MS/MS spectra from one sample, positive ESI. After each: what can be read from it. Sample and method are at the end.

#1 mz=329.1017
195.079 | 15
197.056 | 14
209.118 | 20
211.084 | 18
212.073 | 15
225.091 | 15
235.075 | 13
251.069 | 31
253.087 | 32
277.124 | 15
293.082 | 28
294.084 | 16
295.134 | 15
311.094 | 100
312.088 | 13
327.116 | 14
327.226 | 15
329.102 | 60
Tentative composition C18H17O6+. Elutes at 158 s.

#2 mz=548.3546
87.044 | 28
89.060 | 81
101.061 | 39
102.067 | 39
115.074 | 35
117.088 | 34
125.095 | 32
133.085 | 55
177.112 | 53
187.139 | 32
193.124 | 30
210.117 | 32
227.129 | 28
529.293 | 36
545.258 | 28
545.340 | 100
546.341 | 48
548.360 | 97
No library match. No formula scored well. Small ions: 89.060 C4H9O2+, 87.044 C4H7O2+. Elutes at 279 s.

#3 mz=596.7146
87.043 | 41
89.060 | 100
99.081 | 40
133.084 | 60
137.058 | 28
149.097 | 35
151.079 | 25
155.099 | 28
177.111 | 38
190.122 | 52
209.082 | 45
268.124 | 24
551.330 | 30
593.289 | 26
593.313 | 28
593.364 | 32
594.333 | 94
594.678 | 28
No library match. No formula scored well. Small ions: 99.081 C6H11O+, 89.060 C4H9O2+, 87.043 C4H7O2+. Elutes at 291 s.

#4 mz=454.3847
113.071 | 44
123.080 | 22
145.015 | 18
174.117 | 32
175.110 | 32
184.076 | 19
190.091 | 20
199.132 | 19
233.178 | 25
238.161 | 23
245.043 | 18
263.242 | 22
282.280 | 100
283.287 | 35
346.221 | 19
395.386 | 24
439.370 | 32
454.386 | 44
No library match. No formula scored well. Small ions: 123.080 C8H11O+, 113.071 C5H9N2O+. Elutes at 347 s.

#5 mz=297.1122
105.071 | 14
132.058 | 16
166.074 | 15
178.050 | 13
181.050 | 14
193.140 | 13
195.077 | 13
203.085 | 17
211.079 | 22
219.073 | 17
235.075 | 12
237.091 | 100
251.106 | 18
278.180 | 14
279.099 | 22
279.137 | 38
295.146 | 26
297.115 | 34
Ion formula C18H17O4+; adduct and structure open. Elutes at 165 s.

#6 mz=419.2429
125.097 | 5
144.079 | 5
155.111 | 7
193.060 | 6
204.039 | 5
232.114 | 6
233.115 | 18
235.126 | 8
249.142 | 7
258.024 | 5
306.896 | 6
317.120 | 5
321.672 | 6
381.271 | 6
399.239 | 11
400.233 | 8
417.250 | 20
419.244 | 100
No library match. No formula scored well. Small ions: 125.097 C8H13O+. Elutes at 270 s.

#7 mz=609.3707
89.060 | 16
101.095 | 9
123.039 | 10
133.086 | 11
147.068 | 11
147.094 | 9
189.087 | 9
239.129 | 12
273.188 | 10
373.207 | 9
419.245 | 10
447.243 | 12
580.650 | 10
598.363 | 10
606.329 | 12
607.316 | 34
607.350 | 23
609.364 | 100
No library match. No formula scored well. Small ions: 133.086 C6H13O3+, 89.060 C4H9O2+. Elutes at 256 s.

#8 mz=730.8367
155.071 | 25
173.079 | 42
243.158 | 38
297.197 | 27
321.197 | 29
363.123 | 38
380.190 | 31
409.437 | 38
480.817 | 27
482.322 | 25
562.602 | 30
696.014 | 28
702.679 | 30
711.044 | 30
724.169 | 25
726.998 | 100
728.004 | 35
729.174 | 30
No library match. No formula scored well. Small ions: 155.071 C8H11O3+. Elutes at 575 s.

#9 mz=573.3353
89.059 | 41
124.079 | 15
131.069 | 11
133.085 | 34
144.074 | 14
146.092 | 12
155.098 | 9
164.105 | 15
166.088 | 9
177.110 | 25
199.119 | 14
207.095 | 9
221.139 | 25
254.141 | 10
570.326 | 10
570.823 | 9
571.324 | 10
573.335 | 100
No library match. No formula scored well. Small ions: 146.092 C5H12N3O2+, 89.059 C4H9O2+. Elutes at 239 s.

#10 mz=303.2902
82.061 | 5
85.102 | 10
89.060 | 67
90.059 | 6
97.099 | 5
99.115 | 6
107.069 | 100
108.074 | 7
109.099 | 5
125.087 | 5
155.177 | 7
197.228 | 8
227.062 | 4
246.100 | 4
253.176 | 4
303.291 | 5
Tentative composition C18H39O3+. A better scan would help confirm this. (p = 0.77). Elutes at 433 s.
Ranked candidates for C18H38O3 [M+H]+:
- 2-(2-tetradecoxyethoxy)ethanol, CCCCCCCCCCCCCCOCCOCCO 10%
- 2-methoxy-3-tetradecoxypropan-1-ol, CCCCCCCCCCCCCCOCC(CO)OC 6%
- 2-(2-tetradecan-4-yloxyethoxy)ethanol, CCCCCCCCCCC(CCC)OCCOCCO 5%
- 2-(2-tetradecan-7-yloxyethoxy)ethanol, CCCCCCCC(CCCCCC)OCCOCCO 3%
- 2-[2-(8-ethyldodecan-6-yloxy)ethoxy]ethanol, CCCCCC(CC(CC)CCCC)OCCOCCO 3%
- not listed 73%
Assigned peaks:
- 303.291 precursor
- 107.069 C4H11O3+ loss of C14H28

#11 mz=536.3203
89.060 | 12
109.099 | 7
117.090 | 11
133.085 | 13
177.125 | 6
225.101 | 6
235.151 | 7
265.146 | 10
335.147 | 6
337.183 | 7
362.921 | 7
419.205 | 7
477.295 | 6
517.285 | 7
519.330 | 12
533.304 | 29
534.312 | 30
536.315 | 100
Tentative composition C27H47NNaO8+. Another ion of the same compound would help confirm this. Elutes at 244 s.

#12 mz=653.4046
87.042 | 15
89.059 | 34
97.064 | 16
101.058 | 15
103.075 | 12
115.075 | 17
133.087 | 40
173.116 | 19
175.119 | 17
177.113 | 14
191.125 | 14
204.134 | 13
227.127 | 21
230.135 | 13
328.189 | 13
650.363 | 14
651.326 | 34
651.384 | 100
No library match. No formula scored well. Small ions: 103.075 C5H11O2+. Elutes at 317 s.

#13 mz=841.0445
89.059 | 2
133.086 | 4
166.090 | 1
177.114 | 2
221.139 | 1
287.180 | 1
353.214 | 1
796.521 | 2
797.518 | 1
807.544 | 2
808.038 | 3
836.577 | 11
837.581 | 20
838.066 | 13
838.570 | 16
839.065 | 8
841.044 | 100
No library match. No formula scored well. Small ions: 133.086 C6H13O3+, 89.059 C4H9O2+. Elutes at 471 s.

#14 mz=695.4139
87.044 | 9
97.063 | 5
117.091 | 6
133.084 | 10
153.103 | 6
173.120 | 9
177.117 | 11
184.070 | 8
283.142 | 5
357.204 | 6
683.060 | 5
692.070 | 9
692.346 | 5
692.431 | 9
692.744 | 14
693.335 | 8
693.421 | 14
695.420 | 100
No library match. No formula scored well. Small ions: 117.091 C6H13O2+, 87.044 C4H7O2+. Elutes at 292 s.

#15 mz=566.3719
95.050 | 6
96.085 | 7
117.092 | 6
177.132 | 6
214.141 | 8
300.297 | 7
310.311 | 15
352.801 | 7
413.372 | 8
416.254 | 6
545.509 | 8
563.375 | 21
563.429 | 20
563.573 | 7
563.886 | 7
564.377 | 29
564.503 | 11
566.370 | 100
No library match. No formula scored well. Small ions: 95.050 C6H7O+. Elutes at 507 s.
